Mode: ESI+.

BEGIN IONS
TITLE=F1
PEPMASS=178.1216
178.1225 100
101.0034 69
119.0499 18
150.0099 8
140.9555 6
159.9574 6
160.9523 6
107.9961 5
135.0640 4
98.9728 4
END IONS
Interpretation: Ion formula probably C11H16NO+. This scan alone may not settle the call. Retention 1.6 min.

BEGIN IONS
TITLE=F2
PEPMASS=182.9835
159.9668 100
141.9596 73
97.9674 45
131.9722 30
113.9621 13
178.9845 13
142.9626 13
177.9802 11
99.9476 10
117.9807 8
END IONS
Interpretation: Reads as inorganic or metal-containing ion. (p = 0.80). Retention 1.6 min.

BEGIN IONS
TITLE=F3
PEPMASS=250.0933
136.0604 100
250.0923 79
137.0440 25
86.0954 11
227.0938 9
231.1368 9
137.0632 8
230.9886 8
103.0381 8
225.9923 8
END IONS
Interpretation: Ion C10H12N5O3+, likely [M+H]+ of C10H11N5O3; structure open. (p = 0.88). Retention 1.6 min.
Annotated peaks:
- 103.0381 C4H7O3+
- 136.0604 C5H6N5+
- 250.0923 precursor

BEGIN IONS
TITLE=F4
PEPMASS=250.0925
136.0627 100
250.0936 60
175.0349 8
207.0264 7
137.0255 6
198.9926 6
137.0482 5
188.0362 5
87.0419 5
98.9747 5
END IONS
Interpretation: Ion C10H12N5O3+, likely [M+H]+ of C10H11N5O3; structure open. This scan alone may not settle the call. (p = 0.87). Retention 1.6 min.
Chance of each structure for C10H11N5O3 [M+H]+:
- Nc1ncnc2c1ncn2C1OC(CO)C2OC21: 4%
- Nc1ncnc2c1ncn2C1OC(CO)C1C=O: 3%
- 2-(6-aminopurin-9-yl)-5-methylideneoxolane-3,4-diol, C=C1OC(n2cnc3c(N)ncnc32)C(O)C1O: 3%
- not listed: 90%
Annotated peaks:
- 136.0627 C7H8N2O+•
- 250.0936 precursor

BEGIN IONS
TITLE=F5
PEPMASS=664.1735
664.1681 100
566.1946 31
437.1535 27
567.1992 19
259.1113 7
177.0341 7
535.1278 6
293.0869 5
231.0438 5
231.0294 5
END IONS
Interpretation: Losses from the precursor: H3PO4 to 566.1946, C5H7NO3 to 535.1278. Retention 1.8 min.

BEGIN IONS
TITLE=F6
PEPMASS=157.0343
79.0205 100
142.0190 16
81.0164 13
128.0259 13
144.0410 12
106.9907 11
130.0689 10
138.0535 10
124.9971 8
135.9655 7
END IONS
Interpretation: Composition C4H13O2S2+; not identified further. This scan alone may not settle the call. (p = 0.93). Retention 1.8 min.
Annotated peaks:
- 79.0205 C2H7OS+ (loss of C2H6OS)

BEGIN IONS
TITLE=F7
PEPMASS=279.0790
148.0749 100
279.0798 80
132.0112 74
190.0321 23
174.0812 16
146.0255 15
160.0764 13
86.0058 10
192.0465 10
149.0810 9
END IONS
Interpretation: [M+H]+ of C13H14N2O3S; best candidate, uncertain: O=C(O)C1CSC(Cc2c[nH]c3ccc(O)cc23)N1. Likely class: Carboxylic acids and derivatives. (p = 0.66). Retention 1.8 min.
Chance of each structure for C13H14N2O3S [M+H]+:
- O=C(O)C1CSC(Cc2c[nH]c3ccc(O)cc23)N1: 66%
- not listed: 34%
Annotated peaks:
- 86.0058 C3H4NS+
- 132.0112 C4H6NO2S+
- 148.0749 C9H10NO+
- 160.0764 C10H10NO+
- 190.0321 C10H8NOS+ (loss of C3H7NO2)
- 192.0465 C10H10NOS+ (loss of C3H5NO2)
- 279.0798 precursor

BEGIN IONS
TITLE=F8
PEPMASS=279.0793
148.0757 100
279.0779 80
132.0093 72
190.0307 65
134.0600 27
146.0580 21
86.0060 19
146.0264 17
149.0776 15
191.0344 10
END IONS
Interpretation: [M+H]+ of C13H14N2O3S; best candidate, uncertain: O=C(O)C1CSC(Cc2c[nH]c3ccc(O)cc23)N1. Likely class: Carboxylic acids and derivatives. (p = 0.66). Retention 1.9 min.
Chance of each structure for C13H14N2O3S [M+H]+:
- O=C(O)C1CSC(Cc2c[nH]c3ccc(O)cc23)N1: 66%
- not listed: 34%
Annotated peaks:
- 86.0060 C3H4NS+
- 134.0600 C8H8NO+
- 146.0264 C5H8NO2S+
- 148.0757 C9H10NO+
- 190.0307 C10H8NOS+ (loss of C3H7NO2)
- 279.0779 precursor

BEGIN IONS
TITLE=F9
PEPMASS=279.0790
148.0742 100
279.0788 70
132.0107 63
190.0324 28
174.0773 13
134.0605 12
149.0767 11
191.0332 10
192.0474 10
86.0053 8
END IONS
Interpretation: [M+H]+ of C13H14N2O3S; best candidate, uncertain: O=C(O)C1CSC(Cc2c[nH]c3ccc(O)cc23)N1. Likely class: Carboxylic acids and derivatives. (p = 0.67). Retention 1.9 min.
Chance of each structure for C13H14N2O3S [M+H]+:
- O=C(O)C1CSC(Cc2c[nH]c3ccc(O)cc23)N1: 67%
- not listed: 33%
Annotated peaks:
- 86.0053 C3H4NS+
- 132.0107 C4H6NO2S+
- 134.0605 C8H8NO+
- 148.0742 C9H10NO+
- 174.0773 C10H10N2O+•
- 190.0324 C10H8NOS+ (loss of C3H7NO2)
- 192.0474 C10H10NOS+ (loss of C3H5NO2)
- 279.0788 precursor

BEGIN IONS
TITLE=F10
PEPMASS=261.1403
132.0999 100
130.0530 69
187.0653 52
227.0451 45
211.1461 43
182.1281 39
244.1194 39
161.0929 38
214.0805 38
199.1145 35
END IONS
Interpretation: Unassigned. Retention 1.9 min.

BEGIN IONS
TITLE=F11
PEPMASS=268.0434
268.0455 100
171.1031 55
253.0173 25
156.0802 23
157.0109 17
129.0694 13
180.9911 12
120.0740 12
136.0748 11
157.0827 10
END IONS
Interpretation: Unassigned. Retention 1.9 min.

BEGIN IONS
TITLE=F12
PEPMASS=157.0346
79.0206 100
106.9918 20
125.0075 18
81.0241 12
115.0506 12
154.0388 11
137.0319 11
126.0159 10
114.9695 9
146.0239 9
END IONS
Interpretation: Composition C4H13O2S2+; not identified further. This scan alone may not settle the call. (p = 0.93). Retention 2.0 min.
Annotated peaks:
- 79.0206 C2H7OS+ (loss of C2H6OS)
- 125.0075 C3H9OS2+ (loss of CH4O)

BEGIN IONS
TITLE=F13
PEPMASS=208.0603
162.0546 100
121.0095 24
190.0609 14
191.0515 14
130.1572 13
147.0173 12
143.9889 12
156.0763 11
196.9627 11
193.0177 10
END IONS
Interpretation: Ion C10H10NO4+, likely [M+H]+ of C10H9NO4; structure open. Retention 2.0 min.

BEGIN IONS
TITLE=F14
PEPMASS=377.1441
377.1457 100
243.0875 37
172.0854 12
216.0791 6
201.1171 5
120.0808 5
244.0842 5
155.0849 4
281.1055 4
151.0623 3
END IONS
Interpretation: [M+H]+ of C17H20N4O6; best candidate, uncertain: Riboflavin, Cc1cc2nc3c(=O)[nH]c(=O)nc-3n(CC(O)C(O)C(O)CO)c2cc1C. Likely class: Pteridines and derivatives. (p = 0.58). Retention 2.1 min.
Chance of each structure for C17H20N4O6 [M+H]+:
- Riboflavin, Cc1cc2nc3c(=O)[nH]c(=O)nc-3n(CC(O)C(O)C(O)CO)c2cc1C: 58%
- Cc1ccc2c(nc3c(=O)[nH]c(=O)nc-3n2CC(O)C(O)C(O)CO)c1C: 11%
- Cc1cccc2c1nc1c(=O)n(C)c(=O)nc-1n2CC(O)C(O)C(O)CO: 4%
- Cc1cc2nc3c(=O)n(O)c(=O)nc-3n(CC(O)C(O)CCO)c2cc1C (in silico): 3%
- not listed: 24%
Annotated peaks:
- 120.0808 C8H10N+
- 155.0849 C12H11+
- 172.0854 C10H10N3+
- 216.0791 C16H10N+
- 244.0842 C13H12N2O3+•
- 377.1457 precursor

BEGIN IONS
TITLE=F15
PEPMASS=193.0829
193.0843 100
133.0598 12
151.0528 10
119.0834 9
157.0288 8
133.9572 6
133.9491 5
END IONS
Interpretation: Ion formula probably C9H14NaO3+. Another ion of the same compound would help confirm this. Retention 2.3 min.

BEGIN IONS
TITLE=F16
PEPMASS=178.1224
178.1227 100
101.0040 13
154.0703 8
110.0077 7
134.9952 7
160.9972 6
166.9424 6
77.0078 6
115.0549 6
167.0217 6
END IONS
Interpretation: Ion formula probably C11H16NO+. Retention 2.3 min.

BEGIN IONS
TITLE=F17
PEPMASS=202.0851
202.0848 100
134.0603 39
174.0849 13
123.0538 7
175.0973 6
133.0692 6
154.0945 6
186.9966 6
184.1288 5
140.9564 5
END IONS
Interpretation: Ion formula probably C12H12NO2+. This scan alone may not settle the call. Retention 2.3 min.

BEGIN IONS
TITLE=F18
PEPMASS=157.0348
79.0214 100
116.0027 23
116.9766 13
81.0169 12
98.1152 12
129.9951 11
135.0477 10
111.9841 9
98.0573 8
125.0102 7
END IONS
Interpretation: Composition C4H13O2S2+; not identified further. This scan alone may not settle the call. (p = 0.96). Retention 2.3 min.
Annotated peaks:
- 79.0214 C2H7OS+ (loss of C2H6OS)

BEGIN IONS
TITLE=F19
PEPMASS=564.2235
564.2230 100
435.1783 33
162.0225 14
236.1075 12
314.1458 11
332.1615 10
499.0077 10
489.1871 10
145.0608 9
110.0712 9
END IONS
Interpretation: Losses from the precursor: C5H7NO3 to 435.1783. Retention 2.4 min.

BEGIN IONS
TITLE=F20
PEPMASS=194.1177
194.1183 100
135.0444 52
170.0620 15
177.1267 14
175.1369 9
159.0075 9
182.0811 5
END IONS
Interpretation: Ion formula probably C11H16NO2+. (p = 0.88). Retention 2.4 min.
Annotated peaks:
- 135.0444 C8H7O2+ (loss of C3H9N)
- 194.1183 precursor

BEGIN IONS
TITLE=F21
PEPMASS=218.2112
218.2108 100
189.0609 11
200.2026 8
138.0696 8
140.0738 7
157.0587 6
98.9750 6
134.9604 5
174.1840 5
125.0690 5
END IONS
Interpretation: Ion formula probably C12H28NO2+. Retention 2.4 min.

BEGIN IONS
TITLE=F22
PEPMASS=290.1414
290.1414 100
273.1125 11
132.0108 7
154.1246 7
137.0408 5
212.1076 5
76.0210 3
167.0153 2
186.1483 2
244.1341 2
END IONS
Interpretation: Not annotated. Retention 2.4 min.

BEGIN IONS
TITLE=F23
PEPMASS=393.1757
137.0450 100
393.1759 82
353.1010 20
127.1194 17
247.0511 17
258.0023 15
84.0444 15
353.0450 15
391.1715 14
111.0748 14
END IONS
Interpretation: Small ions: 84.0444 C4H6NO+. Retention 2.4 min.

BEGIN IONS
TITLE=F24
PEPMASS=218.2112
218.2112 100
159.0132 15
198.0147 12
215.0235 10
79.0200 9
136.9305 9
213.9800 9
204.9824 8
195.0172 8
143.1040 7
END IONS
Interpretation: Ion formula probably C12H28NO2+. Retention 2.4 min.

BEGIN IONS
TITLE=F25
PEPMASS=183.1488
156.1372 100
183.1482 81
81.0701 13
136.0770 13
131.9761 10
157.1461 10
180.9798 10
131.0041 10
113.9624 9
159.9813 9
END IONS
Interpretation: Ion formula probably C10H19N2O+. (p = 0.61). Retention 2.5 min.
Annotated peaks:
- 81.0701 C6H9+
- 156.1372 C9H18NO+ (loss of HCN)
- 183.1482 precursor

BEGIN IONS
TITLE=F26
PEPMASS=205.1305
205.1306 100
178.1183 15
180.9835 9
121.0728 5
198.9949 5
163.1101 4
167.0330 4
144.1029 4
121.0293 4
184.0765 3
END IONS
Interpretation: Composition C10H18N2NaO+; not identified further. This scan alone may not settle the call. Retention 2.6 min.

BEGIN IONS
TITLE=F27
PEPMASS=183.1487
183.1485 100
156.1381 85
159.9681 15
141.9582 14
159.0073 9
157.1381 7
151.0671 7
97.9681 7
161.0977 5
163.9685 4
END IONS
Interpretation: Ion C10H19N2O+, likely [M+H]+ of C10H18N2O; structure open. This scan alone may not settle the call. (p = 0.86). Retention 2.6 min.
Annotated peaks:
- 156.1381 C9H18NO+ (loss of HCN)
- 183.1485 precursor

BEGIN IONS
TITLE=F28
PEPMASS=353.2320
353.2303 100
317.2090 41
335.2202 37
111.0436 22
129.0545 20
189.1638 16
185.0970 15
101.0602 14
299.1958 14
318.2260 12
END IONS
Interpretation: Ion C20H33O5+, likely [M+H]+ of C20H32O5; structure open. (p = 0.71). Retention 2.6 min.
Chance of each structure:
- PGI2, CCCCCC(O)C=CC1C(O)CC2OC(=CCCCC(=O)O)CC21 as [M+H]+: 17%
- 6-keto-PGF1a, CCCCCC(O)C=CC1C(O)CC(O)C1CC(=O)CCCCC(=O)O as [M+H-H2O]+: 10%
- not listed: 73%
Annotated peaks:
- 101.0602 C5H9O2+
- 111.0436 C6H7O2+
- 129.0545 C6H9O3+
- 185.0970 C13H13O+
- 189.1638 C14H21+
- 317.2090 C20H29O3+ (loss of 2 H2O)
- 335.2202 C20H31O4+ (loss of H2O)
- 353.2303 precursor

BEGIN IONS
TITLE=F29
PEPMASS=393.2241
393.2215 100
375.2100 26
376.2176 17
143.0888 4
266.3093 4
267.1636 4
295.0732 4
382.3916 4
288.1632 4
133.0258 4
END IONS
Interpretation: Ion formula probably C20H34NaO6+. This scan alone may not settle the call. Retention 2.6 min.

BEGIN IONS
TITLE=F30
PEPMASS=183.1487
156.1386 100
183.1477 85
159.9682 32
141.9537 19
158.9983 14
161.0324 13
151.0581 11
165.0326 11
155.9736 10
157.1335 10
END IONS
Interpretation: Composition C10H19N2O+; not identified further. This scan alone may not settle the call. Retention 2.6 min.

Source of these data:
Organism or sample type: Mus musculus
Mass spectrometer: maXis
Study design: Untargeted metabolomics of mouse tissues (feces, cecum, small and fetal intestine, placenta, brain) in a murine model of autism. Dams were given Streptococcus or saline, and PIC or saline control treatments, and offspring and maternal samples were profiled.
Project: CalTech murine model autism study
Tags: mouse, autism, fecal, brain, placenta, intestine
